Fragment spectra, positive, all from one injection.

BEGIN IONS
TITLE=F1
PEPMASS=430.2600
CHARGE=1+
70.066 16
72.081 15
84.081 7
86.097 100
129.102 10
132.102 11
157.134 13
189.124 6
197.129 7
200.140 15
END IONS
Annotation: By mass alone: 86.097 C5H12N+, 84.081 C5H10N+, 72.081 C4H10N+, 70.066 C4H8N+. Commonly read as 86.097 (leucine or isoleucine immonium), 70.066 (proline immonium), though other structures fit. Formula: undetermined. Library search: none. tR 140 s.

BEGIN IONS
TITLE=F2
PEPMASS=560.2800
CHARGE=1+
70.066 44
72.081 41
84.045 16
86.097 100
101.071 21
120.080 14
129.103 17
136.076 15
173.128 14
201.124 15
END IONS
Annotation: Likely formula C26H37N7O7 ([M+H]+, ion C26H38N7O7+). Likely class: Polypeptides. A better scan would help confirm this. (p = 0.85). tR 142 s.
Possible structures for C26H37N7O7 [M+H]+ (probability): CC(C)C(NC(=O)C(CCC(N)=O)NC(=O)C(Cc1c[nH]c2ccccc12)NC(=O)C(N)CCC(N)=O)C(=O)O (in silico), p=15%; other, p=85%
Peaks: m/z 70.066 C4H8N+; m/z 72.081 C4H10N+; m/z 84.045 C4H6NO+; m/z 86.097 C5H12N+; m/z 101.071 C4H9N2O+; m/z 120.080 C8H10N+; m/z 129.103 C6H13N2O+; m/z 136.076 C8H10NO+; m/z 173.128 C8H17N2O2+; m/z 201.124 C9H17N2O3+

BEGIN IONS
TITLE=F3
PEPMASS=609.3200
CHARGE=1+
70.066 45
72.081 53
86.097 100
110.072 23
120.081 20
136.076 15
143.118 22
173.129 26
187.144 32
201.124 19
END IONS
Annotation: By mass alone: 120.081 C8H10N+, 86.097 C5H12N+, 72.081 C4H10N+, 70.066 C4H8N+. Commonly read as 120.081 (phenylalanine immonium), 86.097 (leucine or isoleucine immonium), 70.066 (proline immonium), though other structures fit. Formula: undetermined. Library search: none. tR 147 s.

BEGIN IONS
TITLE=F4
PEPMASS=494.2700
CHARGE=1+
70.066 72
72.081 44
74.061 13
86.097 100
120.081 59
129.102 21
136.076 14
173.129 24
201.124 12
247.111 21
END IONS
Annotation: By mass alone: 136.076 C8H10NO+, 120.081 C8H10N+, 86.097 C5H12N+, 74.061 C3H8NO+, 72.081 C4H10N+, 70.066 C4H8N+. Commonly read as 120.081 (phenylalanine immonium), 86.097 (leucine or isoleucine immonium), 70.066 (proline immonium), though other structures fit. Formula candidates: C21H40N3O10+ (93% of fragment height). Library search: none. tR 149 s.

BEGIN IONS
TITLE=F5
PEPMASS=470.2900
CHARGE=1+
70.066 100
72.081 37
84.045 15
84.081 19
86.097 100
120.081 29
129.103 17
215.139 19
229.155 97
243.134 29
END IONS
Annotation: By mass alone: 120.081 C8H10N+, 86.097 C5H12N+, 84.081 C5H10N+, 84.045 C4H6NO+, 72.081 C4H10N+, 70.066 C4H8N+. Commonly read as 120.081 (phenylalanine immonium), 86.097 (leucine or isoleucine immonium), 84.081 (lysine or pipecolate immonium), though other structures fit. Formula: undetermined. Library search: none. tR 150 s.

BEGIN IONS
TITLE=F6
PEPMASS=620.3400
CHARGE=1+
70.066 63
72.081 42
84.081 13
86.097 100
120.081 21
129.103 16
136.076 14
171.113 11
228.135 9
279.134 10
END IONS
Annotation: By mass alone: 120.081 C8H10N+, 86.097 C5H12N+, 84.081 C5H10N+, 72.081 C4H10N+, 70.066 C4H8N+. Commonly read as 120.081 (phenylalanine immonium), 86.097 (leucine or isoleucine immonium), 70.066 (proline immonium), though other structures fit. Formula: undetermined. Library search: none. tR 154 s.

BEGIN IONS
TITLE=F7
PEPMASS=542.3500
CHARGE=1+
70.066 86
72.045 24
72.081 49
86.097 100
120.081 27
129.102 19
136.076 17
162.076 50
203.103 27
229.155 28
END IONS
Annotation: Tentatively CCC(C)C(NC(=O)C(N)CC(C)C)C(=O)NC(C(=O)NC(C(=O)N1CCCC1C(=O)O)C(C)O)C(C)C or a related isomer (C26H47N5O7, [M+H]+). (p = 0.50). tR 155 s.
Peaks: m/z 70.066 C4H8N+; m/z 72.045 C3H6NO+; m/z 72.081 C4H10N+; m/z 86.097 C5H12N+; m/z 120.081 C8H10N+; m/z 129.102 C6H13N2O+; m/z 136.076 C8H10NO+; m/z 162.076 C6H12NO4+; m/z 203.103 C8H15N2O4+; m/z 229.155 C11H21N2O3+

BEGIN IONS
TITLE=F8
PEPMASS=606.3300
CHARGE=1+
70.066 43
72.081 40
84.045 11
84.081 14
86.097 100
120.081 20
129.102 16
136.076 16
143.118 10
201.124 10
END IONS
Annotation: By mass alone: 136.076 C8H10NO+, 120.081 C8H10N+, 86.097 C5H12N+, 84.081 C5H10N+, 84.045 C4H6NO+, 72.081 C4H10N+, 70.066 C4H8N+. Commonly read as 136.076 (tyrosine immonium), 120.081 (phenylalanine immonium), 86.097 (leucine or isoleucine immonium), though other structures fit. Formula: undetermined. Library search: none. tR 156 s.

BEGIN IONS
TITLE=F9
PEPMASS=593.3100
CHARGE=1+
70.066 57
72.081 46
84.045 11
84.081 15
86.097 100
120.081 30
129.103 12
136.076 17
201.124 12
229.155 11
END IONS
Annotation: By mass alone: 120.081 C8H10N+, 86.097 C5H12N+, 84.081 C5H10N+, 84.045 C4H6NO+, 72.081 C4H10N+, 70.066 C4H8N+. Commonly read as 120.081 (phenylalanine immonium), 86.097 (leucine or isoleucine immonium), 84.081 (lysine or pipecolate immonium), though other structures fit. Formula: undetermined. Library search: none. tR 157 s.

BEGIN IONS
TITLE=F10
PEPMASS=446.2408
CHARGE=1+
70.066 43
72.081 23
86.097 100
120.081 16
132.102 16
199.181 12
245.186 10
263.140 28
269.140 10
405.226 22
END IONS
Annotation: By mass alone: 120.081 C8H10N+, 86.097 C5H12N+, 72.081 C4H10N+, 70.066 C4H8N+. Commonly read as 120.081 (phenylalanine immonium), 86.097 (leucine or isoleucine immonium), 70.066 (proline immonium), though other structures fit. Formula: undetermined. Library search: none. tR 158 s.

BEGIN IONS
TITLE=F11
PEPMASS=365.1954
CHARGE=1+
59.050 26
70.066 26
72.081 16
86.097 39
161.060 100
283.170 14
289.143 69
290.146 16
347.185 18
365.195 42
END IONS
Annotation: Precursor loses H2O to 347.185. By mass alone: 86.097 C5H12N+, 72.081 C4H10N+, 70.066 C4H8N+, 59.050 C3H7O+. Commonly read as 86.097 (leucine or isoleucine immonium), 70.066 (proline immonium), though other structures fit. Formula candidates: C21H25N4O2+ (87% of fragment height). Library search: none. tR 163 s.

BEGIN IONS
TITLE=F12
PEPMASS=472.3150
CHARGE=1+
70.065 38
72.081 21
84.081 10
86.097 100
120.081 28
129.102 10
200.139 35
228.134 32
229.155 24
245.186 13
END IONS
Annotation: Likely formula C22H41N5O6 ([M+H]+, ion C22H42N5O6+). (p = 0.89). tR 164 s.
Peaks: m/z 70.065 C4H8N+; m/z 72.081 C4H10N+; m/z 84.081 C5H10N+; m/z 86.097 C5H12N+; m/z 120.081 C8H10N+; m/z 129.102 C6H13N2O+; m/z 200.139 C9H18N3O2+; m/z 228.134 C10H18N3O3+; m/z 229.155 C11H21N2O3+; m/z 245.186 C12H25N2O3+

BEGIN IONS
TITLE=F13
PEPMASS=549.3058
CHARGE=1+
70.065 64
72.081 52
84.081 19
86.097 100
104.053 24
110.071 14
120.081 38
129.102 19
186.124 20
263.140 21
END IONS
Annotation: By mass alone: 120.081 C8H10N+, 86.097 C5H12N+, 84.081 C5H10N+, 72.081 C4H10N+, 70.065 C4H8N+. Commonly read as 120.081 (phenylalanine immonium), 86.097 (leucine or isoleucine immonium), 84.081 (lysine or pipecolate immonium), though other structures fit. Formula: undetermined. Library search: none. tR 165 s.

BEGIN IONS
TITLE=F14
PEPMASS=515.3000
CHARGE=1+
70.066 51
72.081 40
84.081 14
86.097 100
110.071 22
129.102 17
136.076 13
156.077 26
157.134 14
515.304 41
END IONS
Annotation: By mass alone: 86.097 C5H12N+, 84.081 C5H10N+, 72.081 C4H10N+, 70.066 C4H8N+. Commonly read as 86.097 (leucine or isoleucine immonium), 70.066 (proline immonium), though other structures fit. Formula: undetermined. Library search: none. tR 166 s.

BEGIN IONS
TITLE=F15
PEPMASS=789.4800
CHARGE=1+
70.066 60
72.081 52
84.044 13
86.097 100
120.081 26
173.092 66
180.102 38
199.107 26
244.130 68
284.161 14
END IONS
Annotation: By mass alone: 120.081 C8H10N+, 86.097 C5H12N+, 84.044 C4H6NO+, 72.081 C4H10N+, 70.066 C4H8N+. Commonly read as 120.081 (phenylalanine immonium), 86.097 (leucine or isoleucine immonium), 70.066 (proline immonium), though other structures fit. Formula: undetermined. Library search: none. tR 167 s.

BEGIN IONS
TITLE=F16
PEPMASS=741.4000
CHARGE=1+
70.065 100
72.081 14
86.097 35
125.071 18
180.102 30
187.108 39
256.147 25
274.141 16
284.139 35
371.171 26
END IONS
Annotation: By mass alone: 86.097 C5H12N+, 72.081 C4H10N+, 70.065 C4H8N+. Commonly read as 86.097 (leucine or isoleucine immonium), 70.065 (proline immonium), though other structures fit. Formula: undetermined. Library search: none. tR 169 s.

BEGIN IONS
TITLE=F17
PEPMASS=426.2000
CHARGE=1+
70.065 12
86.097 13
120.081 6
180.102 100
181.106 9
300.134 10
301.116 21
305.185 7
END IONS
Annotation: By mass alone: 120.081 C8H10N+, 86.097 C5H12N+, 70.065 C4H8N+. Formula: undetermined. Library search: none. tR 174 s.

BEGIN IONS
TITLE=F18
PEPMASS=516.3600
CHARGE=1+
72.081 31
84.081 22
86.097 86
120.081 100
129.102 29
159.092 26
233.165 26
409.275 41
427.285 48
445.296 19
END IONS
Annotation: By mass alone: 159.092 C10H11N2+, 120.081 C8H10N+, 86.097 C5H12N+, 84.081 C5H10N+, 72.081 C4H10N+. Commonly read as 159.092 (tryptophan immonium), 120.081 (phenylalanine immonium), 86.097 (leucine or isoleucine immonium), though other structures fit. Formula: undetermined. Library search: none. tR 180 s.

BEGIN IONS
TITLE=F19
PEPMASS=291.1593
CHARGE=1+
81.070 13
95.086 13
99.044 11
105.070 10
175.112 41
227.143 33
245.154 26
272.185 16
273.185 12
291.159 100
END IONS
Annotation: Tentative composition C17H23O4+. (p = 0.72). tR 180 s.
Peaks: m/z 81.070 C6H9+; m/z 95.086 C7H11+ (C10H12O4 lost); m/z 99.044 C5H7O2+ (C12H16O2 lost); m/z 105.070 C8H9+ (C9H14O4 lost); m/z 175.112 C12H15O+ (C5H8O3 lost); m/z 227.143 C16H19O+ (CH2O2 + H2O lost); m/z 245.154 C16H21O2+ (CH2O2 lost); m/z 291.159 C17H23O4+ (precursor)

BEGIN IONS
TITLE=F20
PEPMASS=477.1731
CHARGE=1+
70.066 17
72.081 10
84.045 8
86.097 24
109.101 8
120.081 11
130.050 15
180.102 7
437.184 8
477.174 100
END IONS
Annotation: By mass alone: 130.050 C5H8NO3+, 120.081 C8H10N+, 109.101 C8H13+, 86.097 C5H12N+, 84.045 C4H6NO+, 72.081 C4H10N+, 70.066 C4H8N+. Commonly read as 120.081 (phenylalanine immonium), 86.097 (leucine or isoleucine immonium), 84.045 (glutamate or glutamine fragment), though other structures fit. Formula candidates: C19H29N2O12+ (91% of fragment height). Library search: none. tR 181 s.

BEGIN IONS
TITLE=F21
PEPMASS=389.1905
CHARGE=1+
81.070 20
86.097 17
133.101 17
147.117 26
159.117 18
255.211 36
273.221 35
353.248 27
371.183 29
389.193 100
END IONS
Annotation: By mass alone: 159.117 C12H15+, 147.117 C11H15+, 133.101 C10H13+, 86.097 C5H12N+, 81.070 C6H9+. Commonly read as 86.097 (leucine or isoleucine immonium), though other structures fit. Formula: undetermined. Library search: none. tR 182 s.

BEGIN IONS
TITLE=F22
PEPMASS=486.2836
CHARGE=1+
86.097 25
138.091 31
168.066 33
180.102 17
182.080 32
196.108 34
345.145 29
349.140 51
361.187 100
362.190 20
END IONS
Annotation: By mass alone: 86.097 C5H12N+. Commonly read as 86.097 (leucine or isoleucine immonium), though other structures fit. Formula: undetermined. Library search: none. tR 185 s.

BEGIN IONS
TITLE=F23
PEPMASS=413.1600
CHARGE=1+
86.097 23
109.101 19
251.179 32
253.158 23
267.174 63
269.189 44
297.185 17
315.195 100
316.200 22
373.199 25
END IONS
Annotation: By mass alone: 109.101 C8H13+, 86.097 C5H12N+. Commonly read as 86.097 (leucine or isoleucine immonium), though other structures fit. Formula: undetermined. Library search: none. tR 186 s.

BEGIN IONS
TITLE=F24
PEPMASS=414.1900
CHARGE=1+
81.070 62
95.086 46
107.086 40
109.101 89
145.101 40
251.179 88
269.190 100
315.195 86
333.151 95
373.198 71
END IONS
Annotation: By mass alone: 145.101 C11H13+, 109.101 C8H13+, 107.086 C8H11+, 95.086 C7H11+, 81.070 C6H9+. Formula: undetermined. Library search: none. tR 193 s.

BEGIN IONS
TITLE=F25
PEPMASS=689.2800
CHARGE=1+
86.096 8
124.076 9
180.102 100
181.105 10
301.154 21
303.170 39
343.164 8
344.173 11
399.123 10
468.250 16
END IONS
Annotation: By mass alone: 86.096 C5H12N+. Formula: undetermined. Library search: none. tR 195 s.

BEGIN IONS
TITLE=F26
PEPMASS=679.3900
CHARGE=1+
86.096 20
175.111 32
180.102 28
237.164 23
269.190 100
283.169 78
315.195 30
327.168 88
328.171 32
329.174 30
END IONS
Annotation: By mass alone: 86.096 C5H12N+. Commonly read as 86.096 (leucine or isoleucine immonium), though other structures fit. Formula: undetermined. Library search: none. tR 207 s.

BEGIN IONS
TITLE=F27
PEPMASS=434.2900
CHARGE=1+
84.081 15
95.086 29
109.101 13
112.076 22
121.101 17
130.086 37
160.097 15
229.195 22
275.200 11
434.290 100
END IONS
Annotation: Likely formula C25H39NO5 ([M+H]+, ion C25H40NO5+). (p = 0.77). tR 225 s.
Peaks: m/z 84.081 C5H10N+; m/z 95.086 C7H11+; m/z 109.101 C8H13+; m/z 112.076 C6H10NO+; m/z 121.101 C9H13+; m/z 130.086 C6H12NO2+; m/z 160.097 C7H14NO3+; m/z 229.195 C17H25+; m/z 275.200 C18H27O2+ (C7H13NO3 lost); m/z 434.290 C25H40NO5+ (precursor)

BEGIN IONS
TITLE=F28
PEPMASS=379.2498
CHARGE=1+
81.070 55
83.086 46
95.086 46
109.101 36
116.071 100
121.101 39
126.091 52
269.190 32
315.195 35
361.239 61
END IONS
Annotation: Precursor loses H2O to 361.239. By mass alone: 121.101 C9H13+, 116.071 C5H10NO2+, 109.101 C8H13+, 95.086 C7H11+, 83.086 C6H11+, 81.070 C6H9+. Formula: undetermined. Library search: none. tR 227 s.

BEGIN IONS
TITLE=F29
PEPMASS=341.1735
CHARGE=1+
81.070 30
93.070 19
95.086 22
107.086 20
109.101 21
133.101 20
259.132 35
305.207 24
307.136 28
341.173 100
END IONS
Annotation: By mass alone: 133.101 C10H13+, 109.101 C8H13+, 107.086 C8H11+, 95.086 C7H11+, 93.070 C7H9+, 81.070 C6H9+. Formula: undetermined. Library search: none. tR 233 s.

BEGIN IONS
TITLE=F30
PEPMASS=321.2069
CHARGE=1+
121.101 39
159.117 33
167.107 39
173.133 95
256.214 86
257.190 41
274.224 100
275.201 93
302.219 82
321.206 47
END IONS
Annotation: Likely formula C19H28O4 ([M+H]+, ion C19H29O4+). (p = 0.91). tR 236 s.
Peaks: m/z 121.101 C9H13+; m/z 159.117 C12H15+ (C7H14O4 lost); m/z 167.107 C10H15O2+ (C9H14O2 lost); m/z 173.133 C13H17+ (C6H12O4 lost); m/z 257.190 C18H25O+ (CH2O2 + H2O lost); m/z 275.201 C18H27O2+ (CH2O2 lost); m/z 321.206 C19H29O4+ (precursor)

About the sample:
Organism or sample type: Rattus norvegicus
MS platform: Q Exactive
Preparation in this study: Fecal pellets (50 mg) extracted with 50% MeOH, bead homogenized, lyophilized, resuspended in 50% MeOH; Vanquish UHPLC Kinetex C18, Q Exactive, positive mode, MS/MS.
Sample metadata: material: feces
Project: ONR RatStudy
Accession: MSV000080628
